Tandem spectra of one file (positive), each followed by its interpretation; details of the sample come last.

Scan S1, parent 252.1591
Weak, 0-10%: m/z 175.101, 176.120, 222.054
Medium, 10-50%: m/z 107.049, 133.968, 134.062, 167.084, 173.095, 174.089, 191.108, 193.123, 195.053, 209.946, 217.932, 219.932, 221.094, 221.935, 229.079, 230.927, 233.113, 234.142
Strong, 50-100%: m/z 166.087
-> Ion formula probably C14H22NO3+. Estimated probability 0.82. Retention time: 5.0 min.
Peak formulas, by exact mass: 107.049: C7H7O+; 166.087: C9H12NO2+; 167.084: C13H11+; 173.095: C12H13O+; 191.108: C12H15O2+; 193.123: C12H17O2+

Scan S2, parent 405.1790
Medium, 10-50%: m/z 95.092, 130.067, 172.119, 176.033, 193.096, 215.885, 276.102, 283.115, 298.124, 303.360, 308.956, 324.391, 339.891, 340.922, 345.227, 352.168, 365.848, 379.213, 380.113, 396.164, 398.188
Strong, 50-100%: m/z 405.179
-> Ion formula probably C24H25N2O4+. This scan alone may not settle the call. Much of the strong signal is not assigned to this ion. Retention time: 4.5 min.

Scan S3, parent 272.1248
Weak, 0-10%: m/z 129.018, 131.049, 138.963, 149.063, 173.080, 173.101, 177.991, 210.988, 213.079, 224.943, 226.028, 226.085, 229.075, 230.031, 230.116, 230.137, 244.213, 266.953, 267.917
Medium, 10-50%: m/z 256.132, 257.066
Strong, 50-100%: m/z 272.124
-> Composition C14H19NNaO3+; not identified further. Another ion of the same compound would help confirm this. Retention time: 4.5 min.

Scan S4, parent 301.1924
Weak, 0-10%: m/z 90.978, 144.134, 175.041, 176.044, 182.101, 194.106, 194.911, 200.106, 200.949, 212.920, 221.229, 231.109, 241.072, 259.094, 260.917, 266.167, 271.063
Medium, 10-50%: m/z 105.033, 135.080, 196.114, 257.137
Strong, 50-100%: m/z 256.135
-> Ion C18H25N2O2+, likely [M+H]+ of C18H24N2O2; structure open. This scan alone may not settle the call. Estimated probability 0.75. Retention time: 4.7 min.
Peak formulas, by exact mass: 105.033: C7H5O+; 135.080: C9H11O+; 200.106: C13H14NO+; 256.135: C16H18NO2+

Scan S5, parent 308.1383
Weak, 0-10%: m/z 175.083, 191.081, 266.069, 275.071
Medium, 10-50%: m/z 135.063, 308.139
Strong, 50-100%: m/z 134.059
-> [M+H]+ of C18H17N3O2, probably Anitrazafen, COc1ccc(-c2nnc(C)nc2-c2ccc(OC)cc2)cc1. This scan alone may not settle the call. Estimated probability 0.72. Retention time: 4.7 min.
Peak formulas, by exact mass: 134.059: C8H8NO+; 191.081: C10H11N2O2+; 308.139: precursor
Chance of each structure for C18H17N3O2 [M+H]+: Anitrazafen, COc1ccc(-c2nnc(C)nc2-c2ccc(OC)cc2)cc1: 0.72; none of these: 0.28

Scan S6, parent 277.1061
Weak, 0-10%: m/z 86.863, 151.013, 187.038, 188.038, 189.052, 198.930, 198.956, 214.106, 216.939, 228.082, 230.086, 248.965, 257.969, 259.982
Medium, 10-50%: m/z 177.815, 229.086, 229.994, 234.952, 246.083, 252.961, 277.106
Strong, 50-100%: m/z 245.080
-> Ion C15H17O5+, likely [M+H]+ of C15H16O5; structure open. This scan alone may not settle the call. Estimated probability 0.73. Retention time: 4.5 min.
Peak formulas, by exact mass: 187.038: C11H7O3+; 229.086: C14H13O3+; 245.080: C14H13O4+; 277.106: precursor

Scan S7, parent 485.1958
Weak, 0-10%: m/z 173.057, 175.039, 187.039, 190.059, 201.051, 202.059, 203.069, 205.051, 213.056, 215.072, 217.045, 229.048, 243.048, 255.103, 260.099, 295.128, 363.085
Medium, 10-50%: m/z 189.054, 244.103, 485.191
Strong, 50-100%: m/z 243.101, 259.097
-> Ion formula probably C30H29O6+. Class: Coumarins and derivatives. This scan alone may not settle the call. Estimated probability 0.83. Retention time: 6.1 min.
Peak formulas, by exact mass: 175.039: C10H7O3+; 189.054: C11H9O3+; 243.101: C15H15O3+; 259.097: C15H15O4+; 363.085: C21H15O6+; 485.191: precursor

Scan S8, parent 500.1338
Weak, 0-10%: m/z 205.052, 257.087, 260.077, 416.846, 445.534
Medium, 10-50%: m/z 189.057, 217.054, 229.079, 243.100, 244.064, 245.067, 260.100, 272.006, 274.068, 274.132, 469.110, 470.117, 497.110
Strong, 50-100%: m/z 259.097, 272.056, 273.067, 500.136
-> Ion C28H22NO8+, likely [M+H]+ of C28H21NO8; structure open. Class: Quinolines and derivatives. This scan alone may not settle the call. Estimated probability 0.92. Retention time: 6.2 min.
Peak formulas, by exact mass: 243.100: C15H15O3+; 245.067: C10H13O7+; 259.097: C15H15O4+; 272.056: C14H10NO5+; 500.136: precursor
Chance of each structure for C28H21NO8 [M+H]+: COc1cc(O)c2c(=O)c3ccc(O)c(OC4=CC(C)(C)Oc5ccc6ccc(=O)oc6c54)c3[nH]c2c1 (in silico): 0.06; Cn1c2cc(O)cc(O)c2c(=O)c2ccc3c(c21)OCC(C)(C=Cc1c(O)ccc2ccc(=O)oc12)O3 (in silico): 0.04; none of these: 0.90

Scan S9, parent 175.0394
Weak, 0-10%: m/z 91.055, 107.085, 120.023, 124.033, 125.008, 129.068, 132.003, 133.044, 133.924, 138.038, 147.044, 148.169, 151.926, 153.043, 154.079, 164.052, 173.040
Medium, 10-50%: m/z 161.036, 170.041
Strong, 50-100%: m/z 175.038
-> Composition C10H7O3+; not identified further. This scan alone may not settle the call. Retention time: 5.5 min.

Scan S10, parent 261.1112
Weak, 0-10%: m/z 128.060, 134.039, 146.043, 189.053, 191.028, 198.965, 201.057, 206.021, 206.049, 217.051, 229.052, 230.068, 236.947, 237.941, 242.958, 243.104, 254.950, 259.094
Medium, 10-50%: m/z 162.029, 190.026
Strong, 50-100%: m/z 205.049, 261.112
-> Ion C15H17O4+, likely [M+H]+ of C15H16O4; structure open. Class: Coumarins and derivatives. This scan alone may not settle the call. Estimated probability 0.91. Retention time: 5.1 min.
Peak formulas, by exact mass: 205.049: C11H9O4+; 261.112: precursor

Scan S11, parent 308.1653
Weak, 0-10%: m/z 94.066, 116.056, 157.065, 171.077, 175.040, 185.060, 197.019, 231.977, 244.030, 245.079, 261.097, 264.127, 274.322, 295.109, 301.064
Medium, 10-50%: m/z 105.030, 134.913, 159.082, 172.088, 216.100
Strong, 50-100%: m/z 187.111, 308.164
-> Ion formula probably C20H22NO2+. Retention time: 5.4 min.

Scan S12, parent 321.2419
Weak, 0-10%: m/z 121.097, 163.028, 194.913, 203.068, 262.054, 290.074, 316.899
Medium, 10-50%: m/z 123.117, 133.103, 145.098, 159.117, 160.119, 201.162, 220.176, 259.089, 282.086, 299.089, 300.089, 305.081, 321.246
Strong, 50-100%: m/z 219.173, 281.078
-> Ion formula probably C20H33O3+. This scan alone may not settle the call. Much of the strong signal is not assigned to this ion. Retention time: 5.8 min.

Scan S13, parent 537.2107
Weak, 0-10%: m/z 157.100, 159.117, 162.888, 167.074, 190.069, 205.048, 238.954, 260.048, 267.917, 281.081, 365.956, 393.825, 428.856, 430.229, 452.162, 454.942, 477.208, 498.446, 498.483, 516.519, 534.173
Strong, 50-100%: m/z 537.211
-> Composition C30H33O9+; not identified further. This scan alone may not settle the call. Retention time: 5.3 min.

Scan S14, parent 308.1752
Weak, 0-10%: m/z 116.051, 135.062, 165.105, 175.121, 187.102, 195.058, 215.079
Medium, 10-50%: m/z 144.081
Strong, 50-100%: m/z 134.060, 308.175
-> Ion C19H22N3O+, likely [M+H]+ of C19H21N3O; structure open. This scan alone may not settle the call. Estimated probability 0.85. Retention time: 5.3 min.
Peak formulas, by exact mass: 134.060: C8H8NO+; 144.081: C10H10N+; 175.121: C11H15N2+; 308.175: precursor
Chance of each structure for C19H21N3O [M+H]+: Evodiamide, CNc1ccccc1C(=O)N(C)CCc1c[nH]c2ccccc12: 0.16; none of these: 0.84

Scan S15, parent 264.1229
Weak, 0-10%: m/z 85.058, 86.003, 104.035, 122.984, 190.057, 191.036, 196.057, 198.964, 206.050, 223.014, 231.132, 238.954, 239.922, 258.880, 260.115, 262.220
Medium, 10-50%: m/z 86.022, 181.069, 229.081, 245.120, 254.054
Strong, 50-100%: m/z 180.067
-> Ion formula probably C14H18NO4+. Estimated probability 0.60. Retention time: 4.4 min.
Peak formulas, by exact mass: 86.022: C3H4NO2+; 104.035: C3H6NO3+; 180.067: C9H10NO3+

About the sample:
Organism or sample type: Citrus sinensis
Mass spectrometer: maXis 4G
Preparation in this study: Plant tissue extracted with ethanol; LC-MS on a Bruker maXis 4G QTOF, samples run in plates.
Hlb disease rating: 3
Material: Roots
Strain: Parson Brown
Genotype: rootstock: Sour Orange
Health: Sick
Study: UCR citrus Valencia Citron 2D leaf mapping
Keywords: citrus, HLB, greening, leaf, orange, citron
